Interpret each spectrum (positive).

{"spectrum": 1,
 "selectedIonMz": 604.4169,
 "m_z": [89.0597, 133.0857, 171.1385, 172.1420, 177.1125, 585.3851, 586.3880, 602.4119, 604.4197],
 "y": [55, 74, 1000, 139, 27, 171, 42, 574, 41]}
Fragments with one fitting formula: 171.1385 C10H19O2+, 89.0597 C4H9O2+. Retention 298 s.

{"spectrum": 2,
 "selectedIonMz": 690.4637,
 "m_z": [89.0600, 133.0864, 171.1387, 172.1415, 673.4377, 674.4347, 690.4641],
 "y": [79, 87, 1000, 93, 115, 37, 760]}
Ion formula C32H68NO14+; adduct and structure open. Retention 298 s.

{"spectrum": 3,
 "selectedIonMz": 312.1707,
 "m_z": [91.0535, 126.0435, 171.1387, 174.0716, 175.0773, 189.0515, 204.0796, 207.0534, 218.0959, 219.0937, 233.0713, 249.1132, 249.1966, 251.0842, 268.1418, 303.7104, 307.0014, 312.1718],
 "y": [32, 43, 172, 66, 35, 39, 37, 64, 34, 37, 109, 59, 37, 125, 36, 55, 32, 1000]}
Fragments with one fitting formula: 171.1387 C10H19O2+, 91.0535 C7H7+. Possible markers: 91.0535 (benzyl or tropylium). Retention 298 s.

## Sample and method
Species: Homo sapiens
Mass spectrometer: maXis impact HD
Sample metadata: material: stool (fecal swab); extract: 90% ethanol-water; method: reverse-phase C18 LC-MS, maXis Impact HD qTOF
Title: American Gut Phase 1 - Metabolomics
